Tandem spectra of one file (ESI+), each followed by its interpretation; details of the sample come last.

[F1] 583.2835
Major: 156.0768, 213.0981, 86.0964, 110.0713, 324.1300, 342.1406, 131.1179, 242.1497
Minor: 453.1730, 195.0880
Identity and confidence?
Best ion formula, uncertain: C24H39N8O9+. Confidence 0.82. It comes off at 1.7 min.
Peaks: 453.1730 = C18H25N6O8+ (C6H14N2O lost); 342.1406 = C13H20N5O6+; 324.1300 = C13H18N5O5+; 242.1497 = C11H20N3O3+; 213.0981 = C8H13N4O3+; 195.0880 = C8H11N4O2+; 156.0768 = C6H10N3O2+; 131.1179 = C6H15N2O+; 110.0713 = C5H8N3+; 86.0964 = C5H12N+
Ranked candidates for C24H38N8O9 [M+H]+: CCC(C)C(NC(=O)C(N)CCC(=O)O)C(=O)NC(CCC(N)=O)C(=O)NCC(=O)NC(Cc1cnc[nH]1)C(=O)O (in silico) 0.10; not listed 0.90

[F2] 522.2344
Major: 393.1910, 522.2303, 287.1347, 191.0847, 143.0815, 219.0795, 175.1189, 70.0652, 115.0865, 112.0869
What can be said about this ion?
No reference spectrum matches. Formula: undetermined. Neutral losses: C5H7NO3 to 393.1910. Low-mass fragments fit 143.0815 C6H11N2O2+, 115.0865 C5H11N2O+, 112.0869 C5H10N3+, 70.0652 C4H8N+. Possible markers: 70.0652 (proline immonium). It comes off at 1.7 min.

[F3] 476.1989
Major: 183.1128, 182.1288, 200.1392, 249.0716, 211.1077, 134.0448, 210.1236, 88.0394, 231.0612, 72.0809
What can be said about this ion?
Best ion formula, uncertain: C18H30N5O10+. Confidence 0.55. It comes off at 1.7 min.
Peaks: 249.0716 = C8H13N2O7+; 231.0612 = C8H11N2O6+; 211.1077 = C10H15N2O3+; 210.1236 = C10H16N3O2+; 200.1392 = C9H18N3O2+; 183.1128 = C9H15N2O2+; 182.1288 = C9H16N3O+; 134.0448 = C4H8NO4+; 88.0394 = C3H6NO2+; 72.0809 = C4H10N+
Ranked candidates for C18H29N5O10 [M+H]+: Asn-Leu-Asp-Asp, CC(C)CC(NC(=O)C(N)CC(N)=O)C(=O)NC(CC(=O)O)C(=O)NC(CC(=O)O)C(=O)O 0.07; CC(N)C(=O)NCC(=O)NC(C(=O)NC(CC(=O)O)C(=O)NC(CC(=O)O)C(=O)O)C(C)C (in silico) 0.06; not listed 0.87

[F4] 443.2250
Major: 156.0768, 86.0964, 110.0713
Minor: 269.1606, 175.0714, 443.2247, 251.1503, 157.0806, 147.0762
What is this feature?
C18H31N6O7+; most likely C18H30N6O7 as [M+H]+. No structure assigned. Confidence 0.71. It comes off at 1.7 min.
Peaks: 443.2247 = C18H31N6O7+ (precursor); 269.1606 = C12H21N4O3+ (C6H10N2O4 lost); 175.0714 = C6H11N2O4+; 156.0768 = C6H10N3O2+; 110.0713 = C5H8N3+; 86.0964 = C5H12N+
Ranked candidates for C18H30N6O7 [M+H]+: CCC(C)C(NC(=O)C(CO)NC(=O)C(N)CO)C(=O)NC(Cc1cnc[nH]1)C(=O)O (in silico) 0.07; CC(C)CC(NC(=O)C(CO)NC(=O)C(N)CO)C(=O)NC(Cc1cnc[nH]1)C(=O)O (in silico) 0.03; not listed 0.90

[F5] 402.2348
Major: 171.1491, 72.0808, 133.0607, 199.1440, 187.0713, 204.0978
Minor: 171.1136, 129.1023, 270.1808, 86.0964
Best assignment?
Best ion formula, uncertain: C17H32N5O6+. Confidence 0.79. It comes off at 1.8 min.
Peaks: 270.1808 = C13H24N3O3+ (C4H8N2O3 lost); 204.0978 = C7H14N3O4+ (C10H18N2O2 lost); 199.1440 = C10H19N2O2+; 187.0713 = C7H11N2O4+; 171.1491 = C9H19N2O+; 171.1136 = C8H15N2O2+; 133.0607 = C4H9N2O3+; 129.1023 = C6H13N2O+; 86.0964 = C5H12N+; 72.0808 = C4H10N+

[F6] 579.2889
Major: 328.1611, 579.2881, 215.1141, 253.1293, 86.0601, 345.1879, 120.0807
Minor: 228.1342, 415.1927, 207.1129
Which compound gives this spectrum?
Best ion formula, uncertain: C25H39N8O8+. Confidence 0.57. It comes off at 1.8 min.
Peaks: 579.2881 = C25H39N8O8+ (precursor); 415.1927 = C16H27N6O7+ (C9H12N2O lost); 345.1879 = C13H25N6O5+; 328.1611 = C13H22N5O5+; 253.1293 = C11H17N4O3+; 228.1342 = C10H18N3O3+; 215.1141 = C8H15N4O3+; 207.1129 = C11H15N2O2+; 120.0807 = C8H10N+; 86.0601 = C4H8NO+

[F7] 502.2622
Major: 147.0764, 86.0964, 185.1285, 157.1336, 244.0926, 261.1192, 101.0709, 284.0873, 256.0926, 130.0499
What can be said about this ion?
Best ion formula, uncertain: C20H36N7O8+. Likely class: Polypeptides. Confidence 0.56. It comes off at 1.8 min.
Peaks: 284.0873 = C11H14N3O6+; 261.1192 = C9H17N4O5+; 256.0926 = C10H14N3O5+; 244.0926 = C9H14N3O5+; 185.1285 = C9H17N2O2+; 157.1336 = C8H17N2O+; 147.0764 = C5H11N2O3+; 130.0499 = C5H8NO3+; 101.0709 = C4H9N2O+; 86.0964 = C5H12N+

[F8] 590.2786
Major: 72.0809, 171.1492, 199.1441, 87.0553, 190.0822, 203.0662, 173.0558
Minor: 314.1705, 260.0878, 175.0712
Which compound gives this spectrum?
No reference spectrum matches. Formula: undetermined. Low-mass fragments fit 173.0558 C6H9N2O4+, 171.1492 C9H19N2O+, 87.0553 C3H7N2O+, 72.0809 C4H10N+. It comes off at 1.9 min.

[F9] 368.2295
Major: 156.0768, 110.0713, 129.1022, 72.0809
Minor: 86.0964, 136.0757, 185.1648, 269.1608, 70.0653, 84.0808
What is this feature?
C17H30N5O4+; most likely C17H29N5O4 as [M+H]+. No structure assigned. Confidence 0.94. It comes off at 1.9 min.
Peaks: 269.1608 = C12H21N4O3+ (C5H9NO lost); 185.1648 = C10H21N2O+ (C7H9N3O3 lost); 156.0768 = C6H10N3O2+; 136.0757 = C8H10NO+; 129.1022 = C6H13N2O+; 110.0713 = C5H8N3+; 86.0964 = C5H12N+; 84.0808 = C5H10N+; 72.0809 = C4H10N+; 70.0653 = C4H8N+
Ranked candidates for C17H29N5O4 [M+H]+: CCC(C)C(N)C(=O)NC(C(=O)NC(Cc1cnc[nH]1)C(=O)O)C(C)C 0.30; CC(C)CC(N)C(=O)NC(C(=O)NC(Cc1cnc[nH]1)C(=O)O)C(C)C 0.03; not listed 0.67

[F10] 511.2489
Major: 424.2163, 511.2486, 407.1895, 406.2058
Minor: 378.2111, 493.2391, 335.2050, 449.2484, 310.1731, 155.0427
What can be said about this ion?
C20H36N6NaO8+; most likely C20H36N6O8 as [M+Na]+. No structure assigned. Likely class: Carboxylic acids and derivatives. Another ion of the same compound would help confirm this. Confidence 0.90. It comes off at 1.9 min.
Peaks: 511.2486 = C20H36N6NaO8+ (precursor); 493.2391 = C20H34N6NaO7+ (H2O lost); 449.2484 = C19H34N6NaO5+ (CH2O3 lost); 424.2163 = C17H31N5NaO6+ (C3H5NO2 lost); 406.2058 = C17H29N5NaO5+ (C3H7NO3 lost); 335.2050 = C15H28N4NaO3+ (C5H8N2O5 lost); 155.0427 = C4H8N2NaO3+

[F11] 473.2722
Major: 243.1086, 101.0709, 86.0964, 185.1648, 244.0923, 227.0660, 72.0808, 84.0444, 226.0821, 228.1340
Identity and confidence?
C20H37N6O7+; most likely C20H36N6O7 as [M+H]+. No structure assigned. Likely class: Polypeptides. Confidence 0.78. It comes off at 1.9 min.
Peaks: 244.0923 = C9H14N3O5+; 243.1086 = C9H15N4O4+; 228.1340 = C10H18N3O3+; 227.0660 = C9H11N2O5+; 226.0821 = C9H12N3O4+; 185.1648 = C10H21N2O+; 101.0709 = C4H9N2O+; 86.0964 = C5H12N+; 84.0444 = C4H6NO+; 72.0808 = C4H10N+

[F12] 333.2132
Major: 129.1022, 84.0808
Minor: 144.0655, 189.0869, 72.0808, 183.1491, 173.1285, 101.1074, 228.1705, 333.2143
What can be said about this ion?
Tentatively Lys-Val-Ser, CC(C)C(NC(=O)C(N)CCCCN)C(=O)NC(CO)C(=O)O or a related isomer (C14H28N4O5, [M+H]+). Likely class: Polypeptides. Confidence 0.67. It comes off at 1.9 min.
Peaks: 333.2143 = C14H29N4O5+ (precursor); 228.1705 = C11H22N3O2+ (C3H7NO3 lost); 189.0869 = C7H13N2O4+ (C7H16N2O lost); 183.1491 = C10H19N2O+ (C4H10N2O4 lost); 173.1285 = C8H17N2O2+ (C6H12N2O3 lost); 144.0655 = C6H10NO3+ (C8H19N3O2 lost); 129.1022 = C6H13N2O+; 101.1074 = C5H13N2+; 84.0808 = C5H10N+; 72.0808 = C4H10N+
Ranked candidates for C14H28N4O5 [M+H]+: Lys-Val-Ser, CC(C)C(NC(=O)C(N)CCCCN)C(=O)NC(CO)C(=O)O 0.67; not listed 0.33

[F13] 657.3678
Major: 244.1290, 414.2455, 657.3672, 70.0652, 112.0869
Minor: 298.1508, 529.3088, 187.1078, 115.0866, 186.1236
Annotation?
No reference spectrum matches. Formula candidates: C35H53N4O6S+ (score 0.31, explains 100%); C29H54N4NaO11+ (score 0.09, explains 100%). Low-mass fragments fit 115.0866 C5H11N2O+, 112.0869 C5H10N3+, 70.0652 C4H8N+. Possible markers: 70.0652 (proline immonium). It comes off at 2.0 min.

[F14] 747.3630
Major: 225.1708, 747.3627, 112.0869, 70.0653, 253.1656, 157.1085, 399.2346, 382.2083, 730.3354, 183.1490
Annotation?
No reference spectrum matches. Formula candidates: C37H55N4O10S+ (score 0.26, explains 96%); C40H52ClN6O6+ (score 0.11, explains 100%). Neutral losses: NH3 to 730.3354. Low-mass fragments fit 157.1085 C6H13N4O+, 112.0869 C5H10N3+, 70.0653 C4H8N+. Possible markers: 70.0653 (proline immonium). It comes off at 2.0 min.

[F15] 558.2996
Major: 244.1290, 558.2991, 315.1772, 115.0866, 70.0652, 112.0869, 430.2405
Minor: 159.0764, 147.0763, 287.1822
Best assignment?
C22H40N9O8+; most likely C22H39N9O8 as [M+H]+. No structure assigned. Confidence 0.72. It comes off at 2.0 min.
Peaks: 558.2991 = C22H40N9O8+ (precursor); 430.2405 = C17H32N7O6+ (C5H8N2O2 lost); 287.1822 = C11H23N6O3+; 244.1290 = C10H18N3O4+; 159.0764 = C6H11N2O3+; 147.0763 = C5H11N2O3+; 115.0866 = C5H11N2O+; 112.0869 = C5H10N3+; 70.0652 = C4H8N+

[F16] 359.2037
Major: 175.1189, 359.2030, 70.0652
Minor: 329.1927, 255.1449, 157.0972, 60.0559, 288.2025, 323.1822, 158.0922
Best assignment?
Tentatively Ser-Pro-Arg, NC(N)=NCCCC(NC(=O)C1CCCN1C(=O)C(N)CO)C(=O)O or a related isomer (C14H26N6O5, [M+H]+). Likely class: Polypeptides. Confidence 0.61. It comes off at 2.0 min.
Peaks: 359.2030 = C14H27N6O5+ (precursor); 329.1927 = C13H25N6O4+ (CH2O lost); 323.1822 = C14H23N6O3+ (2 H2O lost); 288.2025 = C12H26N5O3+ (C2HNO2 lost); 255.1449 = C11H19N4O3+ (C3H8N2O2 lost); 175.1189 = C6H15N4O2+ (C8H12N2O3 lost); 158.0922 = C6H12N3O2+; 157.0972 = C7H13N2O2+; 70.0652 = C4H8N+
Ranked candidates for C14H26N6O5 [M+H]+: Ser-Pro-Arg, NC(N)=NCCCC(NC(=O)C1CCCN1C(=O)C(N)CO)C(=O)O 0.61; not listed 0.39

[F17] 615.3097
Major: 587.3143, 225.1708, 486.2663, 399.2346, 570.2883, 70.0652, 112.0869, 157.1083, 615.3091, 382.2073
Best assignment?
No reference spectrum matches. Formula candidates: C25H43N8O10+ (score 0.58, explains 96%). If right, neutral C25H42N8O10, [M+H]+. If C25H43N8O10+: assigned ions: 587.3143 C24H43N8O9+, 570.2883 C24H40N7O9+, 486.2663 C20H36N7O7+, 225.1708 C11H21N4O+, 157.1083 C6H13N4O+, 112.0869 C5H10N3+, 70.0652 C4H8N+. Neutral losses: CO to 587.3143, CH3NO to 570.2883, C5H7NO3 to 486.2663. It comes off at 2.0 min.

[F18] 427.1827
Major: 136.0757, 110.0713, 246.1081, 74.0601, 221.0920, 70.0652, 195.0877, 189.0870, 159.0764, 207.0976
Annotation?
Best ion formula, uncertain: C18H27N4O8+. Likely class: Polypeptides. Confidence 0.63. It comes off at 2.0 min.
Peaks: 246.1081 = C9H16N3O5+ (C9H11NO3 lost); 221.0920 = C11H13N2O3+; 207.0976 = C7H15N2O5+; 195.0877 = C8H11N4O2+; 189.0870 = C7H13N2O4+; 159.0764 = C6H11N2O3+; 136.0757 = C8H10NO+; 110.0713 = C5H8N3+; 74.0601 = C3H8NO+; 70.0652 = C4H8N+

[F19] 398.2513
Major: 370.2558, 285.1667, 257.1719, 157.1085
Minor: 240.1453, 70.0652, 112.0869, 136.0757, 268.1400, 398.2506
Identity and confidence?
Best ion formula, uncertain: C17H32N7O4+. Another ion of the same compound would help confirm this. Confidence 0.59. It comes off at 2.0 min.
Peaks: 398.2506 = C17H32N7O4+ (precursor); 370.2558 = C16H32N7O3+ (CO lost); 285.1667 = C11H21N6O3+ (C6H11NO lost); 268.1400 = C11H18N5O3+ (C6H14N2O lost); 257.1719 = C10H21N6O2+ (C7H11NO2 lost); 240.1453 = C10H18N5O2+ (C7H14N2O2 lost); 157.1085 = C6H13N4O+; 136.0757 = C8H10NO+; 112.0869 = C5H10N3+; 70.0652 = C4H8N+

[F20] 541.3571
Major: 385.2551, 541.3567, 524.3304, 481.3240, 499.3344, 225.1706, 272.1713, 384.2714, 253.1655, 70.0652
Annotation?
Best ion formula, uncertain: C23H45N10O5+. Likely class: Polypeptides. Confidence 0.80. It comes off at 2.1 min.
Peaks: 541.3567 = C23H45N10O5+ (precursor); 524.3304 = C23H42N9O5+ (NH3 lost); 499.3344 = C22H43N8O5+ (CH2N2 lost); 481.3240 = C22H41N8O4+ (CH4N2O lost); 385.2551 = C17H33N6O4+ (C6H12N4O lost); 384.2714 = C17H34N7O3+ (C6H11N3O2 lost); 272.1713 = C11H22N5O3+; 253.1655 = C12H21N4O2+; 225.1706 = C11H21N4O+; 70.0652 = C4H8N+

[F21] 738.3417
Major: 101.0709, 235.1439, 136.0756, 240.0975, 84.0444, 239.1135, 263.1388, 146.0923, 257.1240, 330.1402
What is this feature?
Best ion formula, uncertain: C31H48N9O12+. Confidence 0.53. It comes off at 2.1 min.
Peaks: 263.1388 = C14H19N2O3+; 240.0975 = C10H14N3O4+; 235.1439 = C13H19N2O2+; 146.0923 = C5H12N3O2+; 136.0756 = C8H10NO+; 101.0709 = C4H9N2O+; 84.0444 = C4H6NO+

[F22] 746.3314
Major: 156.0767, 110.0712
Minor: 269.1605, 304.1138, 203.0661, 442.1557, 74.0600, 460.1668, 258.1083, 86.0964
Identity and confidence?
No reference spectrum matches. Formula: undetermined. Low-mass fragments fit 156.0767 C6H10N3O2+, 110.0712 C5H8N3+, 86.0964 C5H12N+, 74.0600 C3H8NO+. Possible markers: 110.0712 (histidine immonium). It comes off at 2.1 min.

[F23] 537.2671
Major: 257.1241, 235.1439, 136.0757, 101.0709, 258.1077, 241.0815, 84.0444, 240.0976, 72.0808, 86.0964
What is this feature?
Best ion formula, uncertain: C24H37N6O8+. Likely class: Polypeptides. Confidence 0.85. It comes off at 2.1 min.
Peaks: 258.1077 = C10H16N3O5+; 257.1241 = C10H17N4O4+; 241.0815 = C10H13N2O5+; 240.0976 = C10H14N3O4+; 235.1439 = C13H19N2O2+; 136.0757 = C8H10NO+; 101.0709 = C4H9N2O+; 86.0964 = C5H12N+; 84.0444 = C4H6NO+; 72.0808 = C4H10N+
Ranked candidates for C24H36N6O8 [M+H]+: CC(C)C(NC(=O)C(N)Cc1ccc(O)cc1)C(=O)NC(CCC(N)=O)C(=O)NC(CCC(N)=O)C(=O)O (in silico) 0.05; CC(C)C(N)C(=O)NC(Cc1ccc(O)cc1)C(=O)NC(CCC(N)=O)C(=O)NC(CCC(N)=O)C(=O)O (in silico) 0.05; not listed 0.90

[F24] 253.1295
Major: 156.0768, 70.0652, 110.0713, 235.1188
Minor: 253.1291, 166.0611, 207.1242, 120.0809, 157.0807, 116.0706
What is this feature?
[M+H]+ of C11H16N4O3; probably Pro-His, O=C(O)C(Cc1cnc[nH]1)NC(=O)C1CCCN1 or a near isomer. Likely class: Carboxylic acids and derivatives. Confidence 0.76. It comes off at 2.2 min.
Peaks: 253.1291 = C11H17N4O3+ (precursor); 235.1188 = C11H15N4O2+ (H2O lost); 207.1242 = C10H15N4O+ (CH2O2 lost); 166.0611 = C7H8N3O2+ (C4H9NO lost); 156.0768 = C6H10N3O2+ (C5H7NO lost); 110.0713 = C5H8N3+ (C6H9NO3 lost); 70.0652 = C4H8N+ (C7H9N3O3 lost)
Ranked candidates for C11H16N4O3 [M+H]+: Pro-His, O=C(O)C(Cc1cnc[nH]1)NC(=O)C1CCCN1 0.76; not listed 0.24

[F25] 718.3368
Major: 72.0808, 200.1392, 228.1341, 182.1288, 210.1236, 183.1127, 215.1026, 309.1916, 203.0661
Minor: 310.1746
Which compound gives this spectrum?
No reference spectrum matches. Formula: undetermined. Low-mass fragments fit 72.0808 C4H10N+. It comes off at 2.2 min.

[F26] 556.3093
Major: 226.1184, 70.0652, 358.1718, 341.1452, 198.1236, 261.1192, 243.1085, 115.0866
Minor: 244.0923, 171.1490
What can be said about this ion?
Best ion formula, uncertain: C24H42N7O8+. Confidence 0.69. It comes off at 2.2 min.
Peaks: 358.1718 = C14H24N5O6+ (C10H18N2O2 lost); 341.1452 = C14H21N4O6+; 261.1192 = C9H17N4O5+; 244.0923 = C9H14N3O5+; 243.1085 = C9H15N4O4+; 226.1184 = C10H16N3O3+; 198.1236 = C9H16N3O2+; 171.1490 = C9H19N2O+; 115.0866 = C5H11N2O+; 70.0652 = C4H8N+

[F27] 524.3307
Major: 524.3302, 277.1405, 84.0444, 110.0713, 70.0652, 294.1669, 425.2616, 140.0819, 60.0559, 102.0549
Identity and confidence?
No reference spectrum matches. Formula: undetermined. Low-mass fragments fit 140.0819 C6H10N3O+, 110.0713 C5H8N3+, 102.0549 C4H8NO2+, 84.0444 C4H6NO+, 70.0652 C4H8N+. Possible markers: 110.0713 (histidine immonium), 84.0444 (glutamate or glutamine fragment), 70.0652 (proline immonium). It comes off at 2.2 min.

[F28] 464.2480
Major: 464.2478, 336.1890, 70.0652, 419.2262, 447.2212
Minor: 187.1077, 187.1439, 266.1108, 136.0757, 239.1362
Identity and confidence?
Best ion formula, uncertain: C20H35N5NaO6+. Confidence 0.87. It comes off at 2.3 min.
Peaks: 464.2478 = C20H35N5NaO6+ (precursor); 447.2212 = C20H32N4NaO6+ (NH3 lost); 419.2262 = C19H32N4NaO5+ (CH3NO lost); 336.1890 = C15H27N3NaO4+ (C5H8N2O2 lost); 266.1108 = C10H17N3NaO4+ (C10H18N2O2 lost); 239.1362 = C10H20N2NaO3+; 187.1439 = C9H19N2O2+; 187.1077 = C8H15N2O3+; 136.0757 = C8H10NO+; 70.0652 = C4H8N+

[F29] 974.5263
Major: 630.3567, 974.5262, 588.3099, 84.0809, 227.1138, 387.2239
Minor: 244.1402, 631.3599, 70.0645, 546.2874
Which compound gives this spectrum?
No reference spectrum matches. Formula: undetermined. Low-mass fragments fit 84.0809 C5H10N+. Possible markers: 84.0809 (lysine or pipecolate immonium). It comes off at 2.3 min.

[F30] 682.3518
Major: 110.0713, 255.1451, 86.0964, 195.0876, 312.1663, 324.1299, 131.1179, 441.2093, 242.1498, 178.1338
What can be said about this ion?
C29H48N9O10+; most likely C29H47N9O10 as [M+H]+. No structure assigned. Confidence 0.71. It comes off at 2.3 min.
Peaks: 441.2093 = C18H29N6O7+; 255.1451 = C11H19N4O3+; 242.1498 = C11H20N3O3+; 195.0876 = C8H11N4O2+; 178.1338 = C10H16N3+; 131.1179 = C6H15N2O+; 110.0713 = C5H8N3+; 86.0964 = C5H12N+
Ranked candidates for C29H47N9O10 [M+H]+: CC(C)CC(N)C(=O)NC(CCC(N)=O)C(=O)NC(CCC(=O)O)C(=O)NC(Cc1cnc[nH]1)C(=O)NCC(=O)NC(C(=O)O)C(C)C (in silico) 0.09; CC(C)CC(N)C(=O)NC(CCC(=O)O)C(=O)NCC(=O)NC(Cc1cnc[nH]1)C(=O)NC(CC(N)=O)C(=O)NC(CC(C)C)C(=O)O (in silico) 0.04; not listed 0.87

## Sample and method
Organism listed for the study: Mammalia
Mass spectrometer: Q Exactive
Material: in vitro digested food
Extract: 50% methanol
Method: LC-MS/MS, Q Exactive, DDA
Study: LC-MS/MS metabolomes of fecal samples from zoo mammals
Keywords: Feces
Repository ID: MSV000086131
